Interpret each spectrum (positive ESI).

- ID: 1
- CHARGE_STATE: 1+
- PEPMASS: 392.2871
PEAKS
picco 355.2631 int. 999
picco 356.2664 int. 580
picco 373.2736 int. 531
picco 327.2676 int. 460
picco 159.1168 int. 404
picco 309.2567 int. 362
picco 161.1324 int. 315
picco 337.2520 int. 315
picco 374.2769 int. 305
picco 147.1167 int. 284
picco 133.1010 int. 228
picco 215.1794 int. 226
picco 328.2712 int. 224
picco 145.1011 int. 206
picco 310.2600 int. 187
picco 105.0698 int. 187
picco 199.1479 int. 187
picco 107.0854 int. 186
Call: Tentatively 12-Ketolithocholic acid, CC(CCC(=O)O)C1CCC2C3CCC4CC(O)CCC4(C)C3CC(=O)C12C (C24H38O4, [M+H]+). Class: Steroids and steroid derivatives. The selected precursor is its M+1 isotope peak. Retention time: 314 s.

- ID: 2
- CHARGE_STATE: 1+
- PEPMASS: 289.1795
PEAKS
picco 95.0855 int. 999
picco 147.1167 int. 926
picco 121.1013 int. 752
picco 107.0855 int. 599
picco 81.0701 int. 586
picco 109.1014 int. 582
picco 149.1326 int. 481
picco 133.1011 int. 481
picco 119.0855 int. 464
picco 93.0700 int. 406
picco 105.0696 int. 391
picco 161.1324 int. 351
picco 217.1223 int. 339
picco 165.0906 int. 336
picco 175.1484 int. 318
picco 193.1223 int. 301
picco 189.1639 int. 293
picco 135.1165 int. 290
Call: The ion is C18H25O3+. A better scan would help confirm this. Retention time: 307 s.
Peaks:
  81.0701 C6H9+
  93.0700 C7H9+
  95.0855 C7H11+
  105.0696 C8H9+
  107.0855 C8H11+
  109.1014 C8H13+
  119.0855 C9H11+
  121.1013 C9H13+
  133.1011 C10H13+
  135.1165 C10H15+
  147.1167 C11H15+
  149.1326 C11H17+
  161.1324 C12H17+
  165.0906 C10H13O2+
  175.1484 C13H19+
  189.1639 C14H21+
  193.1223 C12H17O2+
  217.1223 C14H17O2+

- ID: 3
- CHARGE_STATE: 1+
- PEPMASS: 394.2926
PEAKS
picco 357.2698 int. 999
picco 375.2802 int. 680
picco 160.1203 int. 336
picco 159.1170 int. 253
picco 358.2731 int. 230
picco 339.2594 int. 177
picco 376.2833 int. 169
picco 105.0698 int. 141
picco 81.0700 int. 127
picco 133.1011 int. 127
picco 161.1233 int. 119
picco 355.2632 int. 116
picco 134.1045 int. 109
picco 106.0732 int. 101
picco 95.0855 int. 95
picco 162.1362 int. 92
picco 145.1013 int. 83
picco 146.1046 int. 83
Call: Low-mass fragments fit 159.1170 C12H15+, 145.1013 C11H13+, 133.1011 C10H13+, 105.0698 C8H9+, 95.0855 C7H11+, 81.0700 C6H9+. Retention time: 315 s.

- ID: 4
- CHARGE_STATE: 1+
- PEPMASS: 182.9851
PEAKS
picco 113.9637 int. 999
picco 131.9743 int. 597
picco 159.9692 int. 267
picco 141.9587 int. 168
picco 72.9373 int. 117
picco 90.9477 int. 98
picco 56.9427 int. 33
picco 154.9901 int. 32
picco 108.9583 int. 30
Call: Likely inorganic or metal-containing ion. Retention time: 318 s.

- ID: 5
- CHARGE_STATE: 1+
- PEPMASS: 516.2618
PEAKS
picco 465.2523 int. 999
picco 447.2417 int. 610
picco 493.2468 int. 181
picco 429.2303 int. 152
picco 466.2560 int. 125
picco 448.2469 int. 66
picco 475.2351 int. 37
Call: Ranked ion formulas (unconfirmed): C25H42NO8S+, score 0.74. If C25H42NO8S+: main product ions: 447.2417 C22H39O7S+, 429.2303 C22H37O6S+. Retention time: 314 s.

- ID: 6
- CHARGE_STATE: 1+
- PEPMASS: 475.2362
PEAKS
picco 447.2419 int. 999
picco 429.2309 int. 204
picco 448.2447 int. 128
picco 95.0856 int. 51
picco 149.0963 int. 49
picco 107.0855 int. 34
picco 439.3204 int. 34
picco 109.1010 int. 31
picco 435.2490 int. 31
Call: Neutral losses: CO to 447.2419, CH2O2 to 429.2309. Low-mass fragments fit 95.0856 C7H11+. Ranked ion formulas (unconfirmed): C32H31N2O2+, score 0.21. Retention time: 318 s.

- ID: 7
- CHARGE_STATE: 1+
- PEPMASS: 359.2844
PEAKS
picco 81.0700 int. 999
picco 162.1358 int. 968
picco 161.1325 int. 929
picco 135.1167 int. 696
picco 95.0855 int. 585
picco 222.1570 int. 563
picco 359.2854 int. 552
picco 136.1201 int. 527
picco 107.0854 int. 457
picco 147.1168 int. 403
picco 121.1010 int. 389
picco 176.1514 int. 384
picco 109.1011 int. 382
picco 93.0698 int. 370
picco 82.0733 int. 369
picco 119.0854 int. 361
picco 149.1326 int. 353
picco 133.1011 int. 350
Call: Low-mass fragments fit 149.1326 C11H17+, 147.1168 C11H15+, 135.1167 C10H15+, 133.1011 C10H13+, 121.1010 C9H13+, 119.0854 C9H11+, 109.1011 C8H13+, 107.0854 C8H11+, 95.0855 C7H11+, 93.0698 C7H9+, 81.0700 C6H9+. Retention time: 308 s.

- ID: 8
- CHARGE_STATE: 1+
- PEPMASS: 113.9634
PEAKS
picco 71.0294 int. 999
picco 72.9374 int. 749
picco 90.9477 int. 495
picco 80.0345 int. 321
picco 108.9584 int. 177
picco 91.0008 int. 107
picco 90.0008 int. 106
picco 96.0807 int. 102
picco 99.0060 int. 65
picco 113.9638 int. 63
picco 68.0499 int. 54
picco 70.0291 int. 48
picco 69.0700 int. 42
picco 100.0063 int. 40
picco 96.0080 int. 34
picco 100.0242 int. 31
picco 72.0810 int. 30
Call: No confident match or formula. Retention time: 308 s.

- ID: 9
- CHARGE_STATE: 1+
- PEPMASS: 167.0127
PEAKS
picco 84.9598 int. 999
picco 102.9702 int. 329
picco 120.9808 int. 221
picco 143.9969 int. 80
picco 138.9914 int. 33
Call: Likely inorganic or metal-containing ion. Retention time: 313 s.

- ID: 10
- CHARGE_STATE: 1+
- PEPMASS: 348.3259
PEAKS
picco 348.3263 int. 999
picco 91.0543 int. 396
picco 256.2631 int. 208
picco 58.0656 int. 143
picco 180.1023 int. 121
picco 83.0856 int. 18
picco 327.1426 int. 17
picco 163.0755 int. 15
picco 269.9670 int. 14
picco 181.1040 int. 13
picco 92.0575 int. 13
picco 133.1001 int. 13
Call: Likely formula C23H42NO ([M]+, ion C23H42NO+). Class: Benzene and substituted derivatives. Retention time: 306 s.
Peaks:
  58.0656 C3H8N+
  83.0856 C6H11+
  91.0543 C7H7+
  256.2631 C16H34NO+
  348.3263 C23H42NO+ precursor
Ranked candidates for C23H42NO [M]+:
  CCCCCCCCCCCCC(O)C[N+](C)(C)Cc1ccccc1 (in silico): 0.16
  none of these: 0.84

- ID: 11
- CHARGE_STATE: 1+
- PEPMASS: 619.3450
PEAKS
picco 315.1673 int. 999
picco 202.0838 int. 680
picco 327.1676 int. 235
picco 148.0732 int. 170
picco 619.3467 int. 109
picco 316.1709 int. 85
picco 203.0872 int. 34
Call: Likely Stercobilinogen, CCC1C(=O)NC(Cc2[nH]c(Cc3[nH]c(CC4NC(=O)C(C)C4CC)c(C)c3CCC(=O)O)c(CCC(=O)O)c2C)C1C (C33H48N4O6, [M+Na]+). Retention time: 307 s.
Peaks:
  148.0732 C7H11NNaO+
  202.0838 C10H13NNaO2+
  619.3467 C33H48N4NaO6+ precursor
Ranked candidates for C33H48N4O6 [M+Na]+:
  Stercobilinogen, CCC1C(=O)NC(Cc2[nH]c(Cc3[nH]c(CC4NC(=O)C(C)C4CC)c(C)c3CCC(=O)O)c(CCC(=O)O)c2C)C1C: 0.77
  none of these: 0.23

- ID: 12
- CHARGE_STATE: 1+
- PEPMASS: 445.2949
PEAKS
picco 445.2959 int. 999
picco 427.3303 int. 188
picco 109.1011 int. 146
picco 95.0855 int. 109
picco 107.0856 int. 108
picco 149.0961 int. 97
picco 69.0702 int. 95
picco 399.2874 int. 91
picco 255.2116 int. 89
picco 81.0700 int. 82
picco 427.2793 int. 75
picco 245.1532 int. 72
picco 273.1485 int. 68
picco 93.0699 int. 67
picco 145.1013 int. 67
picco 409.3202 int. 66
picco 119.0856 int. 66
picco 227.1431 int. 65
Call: The ion is C27H41O5+. Retention time: 317 s.
Peaks:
  69.0702 C5H9+
  81.0700 C6H9+
  93.0699 C7H9+
  95.0855 C7H11+
  107.0856 C8H11+
  109.1011 C8H13+
  119.0856 C9H11+
  145.1013 C11H13+
  149.0961 C10H13O+
  227.1431 C16H19O+
  245.1532 C16H21O2+
  255.2116 C19H27+
  273.1485 C17H21O3+
  445.2959 C27H41O5+ precursor

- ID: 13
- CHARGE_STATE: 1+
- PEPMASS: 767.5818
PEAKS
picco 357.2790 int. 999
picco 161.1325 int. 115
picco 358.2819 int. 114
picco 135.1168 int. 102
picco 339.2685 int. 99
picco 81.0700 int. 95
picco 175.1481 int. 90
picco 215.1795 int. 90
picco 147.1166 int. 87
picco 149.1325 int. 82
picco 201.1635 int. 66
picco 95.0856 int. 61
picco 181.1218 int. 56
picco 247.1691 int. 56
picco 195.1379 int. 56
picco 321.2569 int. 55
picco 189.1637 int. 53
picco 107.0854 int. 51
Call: Ion formula probably C48H79O7+. Retention time: 311 s.
Peaks:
  81.0700 C6H9+
  95.0856 C7H11+
  107.0854 C8H11+
  135.1168 C10H15+
  147.1166 C11H15+
  149.1325 C11H17+
  161.1325 C12H17+
  175.1481 C13H19+
  181.1218 C11H17O2+
  189.1637 C14H21+
  195.1379 C12H19O2+
  201.1635 C15H21+
  215.1795 C16H23+
  247.1691 C16H23O2+
  321.2569 C24H33+
  339.2685 C24H35O+
  357.2790 C24H37O2+

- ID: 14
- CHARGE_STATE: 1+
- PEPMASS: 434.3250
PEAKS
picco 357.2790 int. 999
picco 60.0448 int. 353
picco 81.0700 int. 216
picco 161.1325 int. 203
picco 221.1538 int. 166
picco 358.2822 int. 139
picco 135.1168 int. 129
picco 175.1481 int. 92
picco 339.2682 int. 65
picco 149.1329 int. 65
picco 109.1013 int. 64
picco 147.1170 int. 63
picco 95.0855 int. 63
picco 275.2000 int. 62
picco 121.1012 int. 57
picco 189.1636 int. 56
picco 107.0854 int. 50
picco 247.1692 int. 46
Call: Ion formula probably C26H44NO4+. Retention time: 308 s.
Peaks:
  60.0448 C2H6NO+
  81.0700 C6H9+
  95.0855 C7H11+
  107.0854 C8H11+
  109.1013 C8H13+
  121.1012 C9H13+
  135.1168 C10H15+
  147.1170 C11H15+
  149.1329 C11H17+
  161.1325 C12H17+
  175.1481 C13H19+
  189.1636 C14H21+
  221.1538 C14H21O2+
  247.1692 C16H23O2+
  275.2000 C18H27O2+
  339.2682 C24H35O+
  357.2790 C24H37O2+
Ranked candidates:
  CC(=O)OC1CCC2(C)C(=CCC3C2CCC2(C)C(C(C)CCC(=O)O)CCC32)C1 as [M+NH4]+: 0.10
  CC(=O)NC1CC2CC(O)CCC2(C)C2CCC3(C)C(C(C)CCC(=O)O)CCC3C12 as [M+H]+: 0.04
  none of these: 0.86

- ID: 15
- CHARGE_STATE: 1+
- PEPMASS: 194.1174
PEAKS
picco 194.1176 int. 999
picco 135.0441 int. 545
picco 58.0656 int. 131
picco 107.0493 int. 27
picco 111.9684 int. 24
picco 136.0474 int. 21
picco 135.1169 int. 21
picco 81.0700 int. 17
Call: Tentatively (4-carboxyphenyl)methyl-trimethylazanium, C[N+](C)(C)Cc1ccc(C(=O)O)cc1 (C11H16NO2, [M]+). Retention time: 319 s.
Peaks:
  58.0656 C3H8N+
  107.0493 C7H7O+
  135.0441 C8H7O2+
  194.1176 C11H16NO2+ precursor
Ranked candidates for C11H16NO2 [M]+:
  (4-carboxyphenyl)methyl-trimethylazanium, C[N+](C)(C)Cc1ccc(C(=O)O)cc1: 0.58
  (3-carboxyphenyl)methyl-trimethylazanium, C[N+](C)(C)Cc1cccc(C(=O)O)c1: 0.06
  none of these: 0.36

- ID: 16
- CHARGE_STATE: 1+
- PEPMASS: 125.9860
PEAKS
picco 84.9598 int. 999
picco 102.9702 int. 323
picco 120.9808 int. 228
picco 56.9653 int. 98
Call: Likely calcium adduct ion: CaC3H4NO2+. Retention time: 312 s.

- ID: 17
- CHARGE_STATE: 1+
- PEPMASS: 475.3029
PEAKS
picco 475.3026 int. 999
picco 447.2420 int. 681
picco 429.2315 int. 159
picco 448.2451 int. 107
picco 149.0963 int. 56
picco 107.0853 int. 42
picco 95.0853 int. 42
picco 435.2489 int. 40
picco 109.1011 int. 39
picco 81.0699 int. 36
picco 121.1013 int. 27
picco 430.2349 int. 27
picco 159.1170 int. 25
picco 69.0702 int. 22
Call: The ion is C26H44NaO6+. This ion alone may not settle the call. Retention time: 319 s.

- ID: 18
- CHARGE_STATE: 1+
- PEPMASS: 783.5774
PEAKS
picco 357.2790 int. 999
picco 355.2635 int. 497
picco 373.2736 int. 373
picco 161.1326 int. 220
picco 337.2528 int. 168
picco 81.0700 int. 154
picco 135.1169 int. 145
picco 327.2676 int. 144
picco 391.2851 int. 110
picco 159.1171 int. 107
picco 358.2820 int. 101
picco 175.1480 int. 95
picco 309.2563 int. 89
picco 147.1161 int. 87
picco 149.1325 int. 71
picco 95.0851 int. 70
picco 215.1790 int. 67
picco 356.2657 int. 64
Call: Ion formula probably C48H79O8+. Retention time: 313 s.
Peaks:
  81.0700 C6H9+
  95.0851 C7H11+
  135.1169 C10H15+
  147.1161 C11H15+
  149.1325 C11H17+
  159.1171 C12H15+
  161.1326 C12H17+
  175.1480 C13H19+
  215.1790 C16H23+
  309.2563 C23H33+
  327.2676 C23H35O+
  337.2528 C24H33O+
  355.2635 C24H35O2+
  357.2790 C24H37O2+
  373.2736 C24H37O3+
  391.2851 C24H39O4+
Ranked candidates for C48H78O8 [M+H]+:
  CC(CCC(=O)O)C1CCC2C3C(O)CC4CC(OC(=O)CCC(C)C5CCC6C7C(O)CC8CC(O)CCC8(C)C7CC(O)C56C)CCC4(C)C3CCC12C: 0.08
  CC(CCC(=O)OC1CCC2(C)C(C1)CC(O)C1C2CC(O)C2(C)C(C(C)CCC(=O)O)CCC12)C1CCC2C3CCC4CC(O)CCC4(C)C3CC(O)C12C: 0.03
  none of these: 0.89

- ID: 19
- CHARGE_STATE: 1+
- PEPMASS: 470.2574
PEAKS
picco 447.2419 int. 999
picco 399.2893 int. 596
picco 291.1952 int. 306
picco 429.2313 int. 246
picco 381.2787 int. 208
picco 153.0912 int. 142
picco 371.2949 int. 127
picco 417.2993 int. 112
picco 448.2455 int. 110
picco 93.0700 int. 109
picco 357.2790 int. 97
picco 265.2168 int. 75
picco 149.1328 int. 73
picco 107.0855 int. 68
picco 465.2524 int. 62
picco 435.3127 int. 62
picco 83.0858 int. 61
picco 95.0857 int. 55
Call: Low-mass fragments fit 149.1328 C11H17+, 107.0855 C8H11+, 95.0857 C7H11+, 93.0700 C7H9+, 83.0858 C6H11+. Retention time: 318 s.

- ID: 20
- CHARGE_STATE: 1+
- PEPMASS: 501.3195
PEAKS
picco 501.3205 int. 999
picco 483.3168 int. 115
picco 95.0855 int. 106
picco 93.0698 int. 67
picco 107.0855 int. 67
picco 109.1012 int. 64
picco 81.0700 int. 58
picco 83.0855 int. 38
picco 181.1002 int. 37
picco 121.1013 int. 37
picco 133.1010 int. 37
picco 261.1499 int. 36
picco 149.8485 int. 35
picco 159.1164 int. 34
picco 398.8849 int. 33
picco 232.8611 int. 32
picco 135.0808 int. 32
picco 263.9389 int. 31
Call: Likely formula C28H46O6 ([M+Na]+, ion C28H46NaO6+). This ion alone may not settle the call. Retention time: 306 s.
Peaks:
  81.0700 C6H9+
  83.0855 C6H11+
  93.0698 C7H9+
  95.0855 C7H11+
  107.0855 C8H11+
  109.1012 C8H13+
  121.1013 C9H13+
  133.1010 C10H13+
  135.0808 C9H11O+
  159.1164 C12H15+
  501.3205 C28H46NaO6+ precursor

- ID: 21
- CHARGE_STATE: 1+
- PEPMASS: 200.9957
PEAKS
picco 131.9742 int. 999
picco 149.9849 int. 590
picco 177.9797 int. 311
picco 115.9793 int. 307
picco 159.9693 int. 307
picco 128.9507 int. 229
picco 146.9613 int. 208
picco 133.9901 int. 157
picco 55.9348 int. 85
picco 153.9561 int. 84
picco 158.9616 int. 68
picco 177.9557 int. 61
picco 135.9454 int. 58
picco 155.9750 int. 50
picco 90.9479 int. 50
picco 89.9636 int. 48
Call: Likely inorganic or metal-containing ion. Retention time: 304 s.

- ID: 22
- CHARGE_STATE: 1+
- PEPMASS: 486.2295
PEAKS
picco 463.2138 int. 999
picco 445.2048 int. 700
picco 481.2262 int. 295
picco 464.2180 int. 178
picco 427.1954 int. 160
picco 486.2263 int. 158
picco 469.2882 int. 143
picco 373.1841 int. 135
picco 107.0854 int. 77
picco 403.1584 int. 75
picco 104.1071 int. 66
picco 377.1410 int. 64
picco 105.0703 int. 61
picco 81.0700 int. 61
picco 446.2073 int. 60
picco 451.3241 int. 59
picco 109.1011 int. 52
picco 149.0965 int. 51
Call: Low-mass fragments fit 149.0965 C10H13O+, 109.1011 C8H13+, 107.0854 C8H11+, 105.0703 C8H9+, 104.1071 C5H14NO+, 81.0700 C6H9+. Retention time: 314 s.

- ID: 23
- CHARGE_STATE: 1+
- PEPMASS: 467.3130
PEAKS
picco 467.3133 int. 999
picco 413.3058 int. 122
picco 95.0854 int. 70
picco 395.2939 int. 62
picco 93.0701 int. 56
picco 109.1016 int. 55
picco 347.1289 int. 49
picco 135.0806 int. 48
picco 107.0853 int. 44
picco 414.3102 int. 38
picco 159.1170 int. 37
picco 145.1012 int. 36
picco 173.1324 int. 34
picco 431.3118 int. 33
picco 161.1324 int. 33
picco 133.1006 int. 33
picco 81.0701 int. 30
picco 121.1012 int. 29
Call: Ion formula probably C28H44NaO4+. Retention time: 305 s.
Peaks:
  81.0701 C6H9+
  93.0701 C7H9+
  95.0854 C7H11+
  107.0853 C8H11+
  109.1016 C8H13+
  121.1012 C9H13+
  133.1006 C10H13+
  135.0806 C9H11O+
  145.1012 C11H13+
  159.1170 C12H15+
  161.1324 C12H17+
  173.1324 C13H17+
  413.3058 C27H41O3+
  467.3133 C28H44NaO4+ precursor

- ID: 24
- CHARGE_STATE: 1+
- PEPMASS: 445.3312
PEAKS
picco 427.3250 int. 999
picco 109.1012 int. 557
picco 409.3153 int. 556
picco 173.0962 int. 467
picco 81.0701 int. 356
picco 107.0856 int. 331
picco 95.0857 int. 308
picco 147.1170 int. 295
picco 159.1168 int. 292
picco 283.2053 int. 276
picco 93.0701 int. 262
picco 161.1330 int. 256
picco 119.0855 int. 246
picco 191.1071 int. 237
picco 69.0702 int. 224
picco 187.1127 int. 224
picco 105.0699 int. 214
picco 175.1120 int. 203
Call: The ion is C28H45O4+. Class: Steroids and steroid derivatives. Retention time: 304 s.
Peaks:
  69.0702 C5H9+
  81.0701 C6H9+
  93.0701 C7H9+
  95.0857 C7H11+
  105.0699 C8H9+
  107.0856 C8H11+
  109.1012 C8H13+
  119.0855 C9H11+
  147.1170 C11H15+
  159.1168 C12H15+
  161.1330 C12H17+
  173.0962 C12H13O+
  175.1120 C12H15O+
  187.1127 C13H15O+
  191.1071 C12H15O2+
  283.2053 C20H27O+

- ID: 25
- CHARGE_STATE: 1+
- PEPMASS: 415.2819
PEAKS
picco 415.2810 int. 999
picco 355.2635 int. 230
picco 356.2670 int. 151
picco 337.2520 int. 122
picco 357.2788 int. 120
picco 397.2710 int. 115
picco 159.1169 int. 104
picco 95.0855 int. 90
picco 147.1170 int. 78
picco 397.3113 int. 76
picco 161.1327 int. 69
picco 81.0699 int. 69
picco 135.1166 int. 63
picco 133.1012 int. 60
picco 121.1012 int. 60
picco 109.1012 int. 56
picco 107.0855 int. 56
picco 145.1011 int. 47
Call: Likely ChenoDeoxyCholic acid, CC(CCC(=O)O)C1CCC2C3C(O)CC4CC(O)CCC4(C)C3CCC12C or a close isomer (C24H40O4, [M+Na]+). Class: Steroids and steroid derivatives. Retention time: 319 s.
Peaks:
  81.0699 C6H9+
  95.0855 C7H11+
  107.0855 C8H11+
  109.1012 C8H13+
  121.1012 C9H13+
  133.1012 C10H13+
  135.1166 C10H15+
  145.1011 C11H13+
  147.1170 C11H15+
  159.1169 C12H15+
  161.1327 C12H17+
  337.2520 C24H33O+
  355.2635 C24H35O2+
  356.2670 C22H37NaO2+•
  357.2788 C24H37O2+
  397.2710 C24H38NaO3+
  415.2810 C24H40NaO4+ precursor

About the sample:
Organism or sample type: Rattus norvegicus
Acquired on: maXis
Material: feces
Method: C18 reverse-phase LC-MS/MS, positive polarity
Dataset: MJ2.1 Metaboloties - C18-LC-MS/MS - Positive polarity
